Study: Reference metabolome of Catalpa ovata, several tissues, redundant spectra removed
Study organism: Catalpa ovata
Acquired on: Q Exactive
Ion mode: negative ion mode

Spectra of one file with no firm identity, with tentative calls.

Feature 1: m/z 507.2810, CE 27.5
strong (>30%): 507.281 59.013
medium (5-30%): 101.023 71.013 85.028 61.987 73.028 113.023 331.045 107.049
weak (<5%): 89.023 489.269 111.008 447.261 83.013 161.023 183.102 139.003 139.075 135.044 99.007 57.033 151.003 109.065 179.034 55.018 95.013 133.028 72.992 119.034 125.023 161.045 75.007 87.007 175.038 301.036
Ranked ion formulas (unconfirmed): C25H39N4O7- 0.14. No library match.

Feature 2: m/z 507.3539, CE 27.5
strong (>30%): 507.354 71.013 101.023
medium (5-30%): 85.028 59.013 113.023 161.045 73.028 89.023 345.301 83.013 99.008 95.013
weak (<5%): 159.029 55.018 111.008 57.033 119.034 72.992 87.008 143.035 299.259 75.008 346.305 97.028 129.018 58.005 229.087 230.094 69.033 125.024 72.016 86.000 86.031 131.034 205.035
Losses from the precursor: C6H10O5 to 345.301. Ranked ion formulas (unconfirmed): C27H47N4O5- 0.17. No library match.

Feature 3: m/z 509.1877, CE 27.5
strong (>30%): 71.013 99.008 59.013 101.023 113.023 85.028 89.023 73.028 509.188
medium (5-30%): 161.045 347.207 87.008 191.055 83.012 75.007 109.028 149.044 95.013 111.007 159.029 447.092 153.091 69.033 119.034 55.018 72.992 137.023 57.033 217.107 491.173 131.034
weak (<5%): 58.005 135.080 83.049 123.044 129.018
Ranked ion formulas (unconfirmed): C22H29N4O10- 0.17. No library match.

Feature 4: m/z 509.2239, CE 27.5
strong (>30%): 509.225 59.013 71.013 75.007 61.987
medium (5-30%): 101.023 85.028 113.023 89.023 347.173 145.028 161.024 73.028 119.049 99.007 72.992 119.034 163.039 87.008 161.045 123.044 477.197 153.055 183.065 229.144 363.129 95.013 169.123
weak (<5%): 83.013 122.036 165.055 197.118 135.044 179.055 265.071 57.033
The ion is C22H37O13-.

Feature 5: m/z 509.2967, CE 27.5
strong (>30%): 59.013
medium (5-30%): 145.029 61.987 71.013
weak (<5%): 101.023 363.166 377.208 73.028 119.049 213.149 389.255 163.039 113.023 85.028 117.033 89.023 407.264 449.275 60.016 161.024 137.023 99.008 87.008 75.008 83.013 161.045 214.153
Ion C24H45O11-, likely [M-H]- of C24H46O11; structure open.

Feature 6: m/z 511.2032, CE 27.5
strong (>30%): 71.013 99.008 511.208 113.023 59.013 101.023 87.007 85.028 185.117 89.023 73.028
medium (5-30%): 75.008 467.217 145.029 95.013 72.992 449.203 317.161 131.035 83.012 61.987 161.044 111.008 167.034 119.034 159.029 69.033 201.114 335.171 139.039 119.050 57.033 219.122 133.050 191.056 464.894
Losses from the precursor: C6H8O6 to 335.171. No formula scored well. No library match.

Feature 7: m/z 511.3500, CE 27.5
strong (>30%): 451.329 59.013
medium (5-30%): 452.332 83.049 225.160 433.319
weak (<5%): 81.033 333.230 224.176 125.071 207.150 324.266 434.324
Ion formula probably C26H47N4O6-. Likely class: Lactams.
Annotated peaks: 451.329 = C24H43N4O4- (loss of C2H4O2); 433.319 = C24H41N4O3- (loss of C2H6O3); 225.160 = C12H21N2O2-

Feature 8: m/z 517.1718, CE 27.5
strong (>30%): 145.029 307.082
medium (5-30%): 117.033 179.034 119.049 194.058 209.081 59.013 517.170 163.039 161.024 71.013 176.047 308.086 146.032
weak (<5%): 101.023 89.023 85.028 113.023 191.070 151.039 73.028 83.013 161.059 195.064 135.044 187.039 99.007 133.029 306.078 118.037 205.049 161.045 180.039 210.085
Ranked ion formulas (unconfirmed): C27H25N4O7- 0.08. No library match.

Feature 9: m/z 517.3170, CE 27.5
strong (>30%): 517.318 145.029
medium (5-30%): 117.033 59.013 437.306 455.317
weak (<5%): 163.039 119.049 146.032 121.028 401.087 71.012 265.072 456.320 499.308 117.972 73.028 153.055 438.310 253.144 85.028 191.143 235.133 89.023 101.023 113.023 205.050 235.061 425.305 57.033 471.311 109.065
No formula scored well. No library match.

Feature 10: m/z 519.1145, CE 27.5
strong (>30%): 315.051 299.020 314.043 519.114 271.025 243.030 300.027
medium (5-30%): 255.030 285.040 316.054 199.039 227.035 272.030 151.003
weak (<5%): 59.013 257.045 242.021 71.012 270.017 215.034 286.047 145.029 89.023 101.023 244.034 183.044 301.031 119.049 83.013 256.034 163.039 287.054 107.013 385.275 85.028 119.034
Tentatively isorhamnetin 3-(6''-acetylgalactoside), COc1cc(-c2oc3cc(O)cc(O)c3c(=O)c2OC2OC(COC(C)=O)C(O)C(O)C2O)ccc1O or a related isomer (C24H24O13, [M-H]-). Likely class: Flavonoids.
Chance of each structure for C24H24O13 [M-H]-: isorhamnetin 3-(6''-acetylgalactoside), COc1cc(-c2oc3cc(O)cc(O)c3c(=O)c2OC2OC(COC(C)=O)C(O)C(O)C2O)ccc1O (0.20); not listed (0.80)
Annotated peaks: 519.114 = C24H23O13- (precursor); 315.051 = C16H11O7-; 314.043 = C16H10O7-•; 285.040 = C15H9O6-; 257.045 = C14H9O5-; 243.030 = C13H7O5-; 227.035 = C13H7O4-; 199.039 = C12H7O3-

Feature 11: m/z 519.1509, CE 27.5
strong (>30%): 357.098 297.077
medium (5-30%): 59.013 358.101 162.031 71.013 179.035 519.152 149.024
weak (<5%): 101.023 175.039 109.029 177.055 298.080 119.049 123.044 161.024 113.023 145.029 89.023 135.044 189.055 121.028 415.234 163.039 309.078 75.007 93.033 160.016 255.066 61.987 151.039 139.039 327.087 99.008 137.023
Ion formula probably C25H27O12-.
Annotated peaks: 519.152 = C25H27O12- (precursor); 357.098 = C19H17O7-; 297.077 = C17H13O5-; 179.035 = C9H7O4-; 177.055 = C10H9O3-; 175.039 = C10H7O3-; 149.024 = C8H5O3-

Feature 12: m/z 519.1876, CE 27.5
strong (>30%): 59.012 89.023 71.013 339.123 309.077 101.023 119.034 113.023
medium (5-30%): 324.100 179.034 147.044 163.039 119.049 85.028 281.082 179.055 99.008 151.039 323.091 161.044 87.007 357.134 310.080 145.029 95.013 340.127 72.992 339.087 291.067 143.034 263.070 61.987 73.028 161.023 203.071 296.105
Ranked ion formulas (unconfirmed): C27H27N4O7- 0.15. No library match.

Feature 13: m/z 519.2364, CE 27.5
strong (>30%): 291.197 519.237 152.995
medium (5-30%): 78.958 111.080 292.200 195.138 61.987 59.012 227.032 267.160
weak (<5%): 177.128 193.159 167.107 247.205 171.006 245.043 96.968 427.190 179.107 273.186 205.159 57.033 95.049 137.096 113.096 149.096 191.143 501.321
Ion formula probably C24H40O10P-.

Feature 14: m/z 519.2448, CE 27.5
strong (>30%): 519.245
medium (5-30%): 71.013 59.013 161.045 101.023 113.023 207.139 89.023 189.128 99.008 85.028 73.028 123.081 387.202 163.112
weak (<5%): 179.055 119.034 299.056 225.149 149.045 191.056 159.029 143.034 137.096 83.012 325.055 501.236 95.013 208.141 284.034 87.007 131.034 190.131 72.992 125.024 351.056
Losses from the precursor: C5H8O4 to 387.202. Ranked ion formulas (unconfirmed): C25H35N4O8- 0.20. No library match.

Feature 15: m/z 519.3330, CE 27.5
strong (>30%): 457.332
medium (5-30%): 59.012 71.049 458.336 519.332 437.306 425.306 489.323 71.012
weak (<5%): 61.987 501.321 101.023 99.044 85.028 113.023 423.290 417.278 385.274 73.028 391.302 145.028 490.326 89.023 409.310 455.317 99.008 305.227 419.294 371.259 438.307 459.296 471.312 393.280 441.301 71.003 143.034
Ranked ion formulas (unconfirmed): C31H43N4O3- 0.15. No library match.

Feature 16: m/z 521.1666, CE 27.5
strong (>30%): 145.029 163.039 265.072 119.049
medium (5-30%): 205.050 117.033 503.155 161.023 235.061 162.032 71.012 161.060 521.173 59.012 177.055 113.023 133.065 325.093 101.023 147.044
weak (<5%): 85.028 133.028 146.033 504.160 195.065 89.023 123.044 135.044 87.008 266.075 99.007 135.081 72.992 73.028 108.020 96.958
Ranked ion formulas (unconfirmed): C26H25N4O8- 0.15. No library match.
